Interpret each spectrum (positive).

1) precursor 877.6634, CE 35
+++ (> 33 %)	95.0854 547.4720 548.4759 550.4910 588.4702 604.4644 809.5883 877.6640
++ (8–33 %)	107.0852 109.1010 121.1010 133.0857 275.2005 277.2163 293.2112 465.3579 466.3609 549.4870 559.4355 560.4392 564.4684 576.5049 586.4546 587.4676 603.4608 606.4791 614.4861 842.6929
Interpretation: Small ions: 121.1010 C9H13+, 109.1010 C8H13+, 107.0852 C8H11+, 95.0854 C7H11+. Formula: undetermined. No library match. The spectrum may be mixed. Retention 9.2 min.

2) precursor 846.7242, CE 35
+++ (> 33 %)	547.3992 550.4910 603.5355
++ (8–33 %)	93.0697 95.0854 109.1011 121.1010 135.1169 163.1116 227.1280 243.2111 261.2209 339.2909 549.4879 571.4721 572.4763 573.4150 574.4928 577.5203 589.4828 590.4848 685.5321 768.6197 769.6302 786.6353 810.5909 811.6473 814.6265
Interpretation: Small ions: 163.1116 C11H15O+, 135.1169 C10H15+, 121.1010 C9H13+, 109.1011 C8H13+, 95.0854 C7H11+, 93.0697 C7H9+. Formula: undetermined. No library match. Retention 9.2 min.

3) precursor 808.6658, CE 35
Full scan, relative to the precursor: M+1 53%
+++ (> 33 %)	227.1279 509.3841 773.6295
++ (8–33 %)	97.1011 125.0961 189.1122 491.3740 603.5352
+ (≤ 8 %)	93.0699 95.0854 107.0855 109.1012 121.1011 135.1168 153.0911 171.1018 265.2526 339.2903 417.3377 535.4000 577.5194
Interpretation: Tentative composition C48H90NO8+. Retention 9.2 min.
Peaks: 95.0854: C7H11+; 97.1011: C7H13+; 107.0855: C8H11+; 109.1012: C8H13+; 121.1011: C9H13+; 125.0961: C8H13O+; 189.1122: C9H17O4+; 227.1279: C12H19O4+; 265.2526: C18H33O+; 491.3740: C30H51O5+; 509.3841: C30H53O6+; 603.5352: C39H71O4+; 773.6295: C48H85O7+ loss of H2O + NH3

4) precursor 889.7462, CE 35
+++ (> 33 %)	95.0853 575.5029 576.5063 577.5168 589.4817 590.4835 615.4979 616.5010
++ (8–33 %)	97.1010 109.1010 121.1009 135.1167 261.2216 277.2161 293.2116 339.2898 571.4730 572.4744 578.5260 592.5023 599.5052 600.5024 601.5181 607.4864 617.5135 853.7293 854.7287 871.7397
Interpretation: Small ions: 135.1167 C10H15+, 121.1009 C9H13+, 109.1010 C8H13+, 97.1010 C7H13+, 95.0853 C7H11+. Formula: undetermined. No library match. Retention 9.2 min.

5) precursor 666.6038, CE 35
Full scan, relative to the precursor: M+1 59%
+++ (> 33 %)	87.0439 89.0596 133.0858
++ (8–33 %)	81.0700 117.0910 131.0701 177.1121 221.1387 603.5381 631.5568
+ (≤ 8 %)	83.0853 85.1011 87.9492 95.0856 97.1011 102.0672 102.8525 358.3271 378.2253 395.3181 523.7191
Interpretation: C41H80NO5+; most likely C41H76O5 as [M+NH4]+. No structure assigned. Likely class: Glycerolipids. A better scan would help confirm this. Retention 9.2 min.
Peaks: 81.0700: C6H9+; 83.0853: C6H11+; 85.1011: C6H13+; 87.0439: C4H7O2+; 95.0856: C7H11+; 97.1011: C7H13+; 117.0910: C6H13O2+; 131.0701: C6H11O3+

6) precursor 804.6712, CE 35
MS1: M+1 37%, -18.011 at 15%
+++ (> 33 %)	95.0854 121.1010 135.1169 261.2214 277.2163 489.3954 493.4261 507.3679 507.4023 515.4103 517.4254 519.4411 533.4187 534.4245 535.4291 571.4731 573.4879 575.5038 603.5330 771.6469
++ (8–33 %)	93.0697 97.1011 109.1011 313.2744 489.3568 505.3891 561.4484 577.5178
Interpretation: Tentative composition C49H90NO7+. Likely class: Glycerolipids. Retention 9.2 min.
Peaks: 93.0697: C7H9+; 95.0854: C7H11+; 97.1011: C7H13+; 109.1011: C8H13+; 121.1010: C9H13+; 135.1169: C10H15+; 261.2214: C18H29O+; 277.2163: C18H29O2+; 313.2744: C19H37O3+; 489.3568: C30H49O5+; 489.3954: C31H53O4+; 493.4261: C31H57O4+; 505.3891: C31H53O5+; 507.3679: C30H51O6+; 507.4023: C31H55O5+; 515.4103: C33H55O4+; 517.4254: C33H57O4+; 519.4411: C33H59O4+; 533.4187: C33H57O5+; 534.4245: C33H58O5+•; 561.4484: C35H61O5+; 571.4731: C37H63O4+; 573.4879: C37H65O4+; 575.5038: C37H67O4+; 577.5178: C37H69O4+; 603.5330: C39H71O4+

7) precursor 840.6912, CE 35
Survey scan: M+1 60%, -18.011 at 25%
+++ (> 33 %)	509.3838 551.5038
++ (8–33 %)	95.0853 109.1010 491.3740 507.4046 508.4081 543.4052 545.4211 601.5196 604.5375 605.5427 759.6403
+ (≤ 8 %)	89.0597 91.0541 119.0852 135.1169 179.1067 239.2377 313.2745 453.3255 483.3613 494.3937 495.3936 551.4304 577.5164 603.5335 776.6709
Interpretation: Small ions: 135.1169 C10H15+, 109.1010 C8H13+, 95.0853 C7H11+, 91.0541 C7H7+, 89.0597 C4H9O2+. Formula: undetermined. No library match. Retention 9.2 min.

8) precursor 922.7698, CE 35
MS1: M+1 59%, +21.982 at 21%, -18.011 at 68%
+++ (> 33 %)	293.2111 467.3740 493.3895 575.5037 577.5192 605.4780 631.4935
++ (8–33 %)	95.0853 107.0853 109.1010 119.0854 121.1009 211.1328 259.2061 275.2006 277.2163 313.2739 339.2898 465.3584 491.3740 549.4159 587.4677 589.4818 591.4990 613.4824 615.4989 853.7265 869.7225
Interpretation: C55H104NO9+; most likely C55H100O9 as [M+NH4]+. No structure assigned. Retention 9.2 min.
Peaks: 95.0853: C7H11+; 107.0853: C8H11+; 109.1010: C8H13+; 119.0854: C9H11+; 121.1009: C9H13+; 211.1328: C12H19O3+; 259.2061: C18H27O+; 275.2006: C18H27O2+; 277.2163: C18H29O2+; 293.2111: C18H29O3+; 313.2739: C19H37O3+; 339.2898: C21H39O3+; 465.3584: C28H49O5+; 467.3740: C28H51O5+; 491.3740: C30H51O5+; 493.3895: C30H53O5+; 549.4159: C33H57O6+; 575.5037: C37H67O4+; 577.5192: C37H69O4+; 589.4818: C37H65O5+; 591.4990: C37H67O5+; 605.4780: C37H65O6+; 869.7225: C55H97O7+ loss of 2 H2O + NH3

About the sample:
Organism: Homo sapiens
Acquired on: Obitrap ID-X Tribrid
Material: tibial bone
Time: 2-10 days (fresh, pre-placement)
Method: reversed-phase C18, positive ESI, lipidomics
Decomposition stage: Fresh
Clinical group: deceased body donor
Study: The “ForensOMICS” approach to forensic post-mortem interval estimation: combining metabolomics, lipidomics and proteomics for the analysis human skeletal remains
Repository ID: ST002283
